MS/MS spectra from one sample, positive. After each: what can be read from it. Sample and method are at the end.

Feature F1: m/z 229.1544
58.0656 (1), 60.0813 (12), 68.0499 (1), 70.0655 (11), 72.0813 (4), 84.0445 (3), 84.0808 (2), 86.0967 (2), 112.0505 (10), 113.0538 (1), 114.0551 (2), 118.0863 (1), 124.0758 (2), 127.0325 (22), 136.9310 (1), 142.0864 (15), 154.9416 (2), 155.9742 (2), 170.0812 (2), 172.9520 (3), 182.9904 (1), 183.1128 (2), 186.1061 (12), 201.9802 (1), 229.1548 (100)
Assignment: The ion is C11H21N2O3+. This scan alone may not settle the call. Confidence 0.98. Elutes at 21 s.
Structure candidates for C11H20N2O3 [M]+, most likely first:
  Tmap, CC(C(=O)N1CCCC1C(=O)[O-])[N+](C)(C)C: 0.25
  none of these: 0.75
Peak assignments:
  229.1548 precursor
  183.1128 C9H15N2O2+ loss of C2H6O
  170.0812 C8H12NO3+ loss of C3H9N
  142.0864 C7H12NO2+ loss of C4H9NO
  124.0758 C7H10NO+
  118.0863 C5H12NO2+
  86.0967 C5H12N+
  84.0808 C5H10N+
  84.0445 C4H6NO+
  72.0813 C4H10N+
  70.0655 C4H8N+
  60.0813 C3H10N+
  58.0656 C3H8N+

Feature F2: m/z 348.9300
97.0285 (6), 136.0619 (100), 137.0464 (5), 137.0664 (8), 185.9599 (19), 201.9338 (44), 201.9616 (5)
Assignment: Likely inorganic or metal-containing ion. Confidence 0.80. Elutes at 17 s.

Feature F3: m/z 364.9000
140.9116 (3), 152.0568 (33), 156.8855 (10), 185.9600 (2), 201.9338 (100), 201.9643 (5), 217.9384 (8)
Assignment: Likely inorganic or metal-containing ion. Confidence 0.80. Elutes at 16 s.

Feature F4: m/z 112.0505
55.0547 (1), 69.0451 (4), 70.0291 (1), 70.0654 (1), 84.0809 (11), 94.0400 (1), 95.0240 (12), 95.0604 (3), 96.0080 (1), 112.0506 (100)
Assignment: [M+H]+ of C4H5N3O, probably Cytosine, N=c1ccnc(O)[nH]1. Class: Diazines. Confidence 0.76. Elutes at 15 s.
Structure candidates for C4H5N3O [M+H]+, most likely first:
  Cytosine, N=c1ccnc(O)[nH]1: 0.76
  none of these: 0.24
Peak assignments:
  112.0506 precursor
  95.0240 C4H3N2O+ loss of NH3
  94.0400 C4H4N3+ loss of H2O
  70.0291 C3H4NO+ loss of CH2N2
  69.0451 C3H5N2+ loss of HNCO

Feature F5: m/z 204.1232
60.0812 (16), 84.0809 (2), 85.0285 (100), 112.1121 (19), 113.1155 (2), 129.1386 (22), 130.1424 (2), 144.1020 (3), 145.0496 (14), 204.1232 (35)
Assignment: Tentatively Acetylcarnitine, CC(=O)OC(CC(=O)O)C[N+](C)(C)C or a related isomer (C9H18NO4, [M]+). Confidence 0.70. Elutes at 17 s.
Structure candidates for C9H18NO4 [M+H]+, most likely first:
  Acetylcarnitine, CC(=O)OC(CC(=O)O)C[N+](C)(C)C: 0.30
  none of these: 0.70
Peak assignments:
  204.1232 precursor
  145.0496 C6H9O4+ loss of C3H9N
  112.1121 C7H14N+ loss of C2H4O4
  85.0285 C4H5O2+
  60.0812 C3H10N+

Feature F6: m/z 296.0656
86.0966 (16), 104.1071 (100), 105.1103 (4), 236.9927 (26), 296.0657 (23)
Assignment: [M+K]+ of C8H20NO6P, probably Glycero-3-phosphocholine, C[N+](C)(C)CCOP(=O)([O-])OCC(O)CO. Class: Glycerophospholipids. Confidence 0.87. Elutes at 15 s.
Structure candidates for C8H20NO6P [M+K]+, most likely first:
  Glycero-3-phosphocholine, C[N+](C)(C)CCOP(=O)([O-])OCC(O)CO: 0.87
  none of these: 0.13
Peak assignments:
  296.0657 precursor
  236.9927 C5H11KO6P+ (piece *CCOP(=O)([O-])OCC(O)CO)
  104.1071 C5H14NO+ choline
  86.0966 C5H12N+

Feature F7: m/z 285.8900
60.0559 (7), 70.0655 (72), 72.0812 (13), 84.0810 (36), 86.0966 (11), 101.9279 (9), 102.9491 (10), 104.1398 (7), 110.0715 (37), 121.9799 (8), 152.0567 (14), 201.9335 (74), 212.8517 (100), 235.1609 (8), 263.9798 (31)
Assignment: Likely inorganic or metal-containing ion. This scan alone may not settle the call. Confidence 0.78. Elutes at 15 s.

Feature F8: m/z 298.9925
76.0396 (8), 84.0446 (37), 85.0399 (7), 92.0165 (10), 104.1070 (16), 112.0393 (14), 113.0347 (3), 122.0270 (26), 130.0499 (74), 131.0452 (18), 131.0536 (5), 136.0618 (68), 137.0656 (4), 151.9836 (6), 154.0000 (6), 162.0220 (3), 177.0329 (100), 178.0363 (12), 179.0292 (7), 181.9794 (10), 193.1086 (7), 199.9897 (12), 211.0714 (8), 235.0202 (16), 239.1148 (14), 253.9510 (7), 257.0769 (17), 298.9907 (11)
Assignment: Low-mass fragments fit 85.0399 C3H5N2O+, 84.0446 C4H6NO+, 76.0396 C2H6NO2+. Elutes at 18 s.

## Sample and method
Species: Mus musculus
Mass spectrometer: Q Exactive
Preparation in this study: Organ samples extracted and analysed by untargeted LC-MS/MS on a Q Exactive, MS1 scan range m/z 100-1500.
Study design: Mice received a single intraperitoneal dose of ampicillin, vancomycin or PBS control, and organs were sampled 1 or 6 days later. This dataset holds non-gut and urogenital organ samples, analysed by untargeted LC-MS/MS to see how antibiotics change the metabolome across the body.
Sex: female
Material: thymus
Title: ABX 3D Mouse Plates 22-28
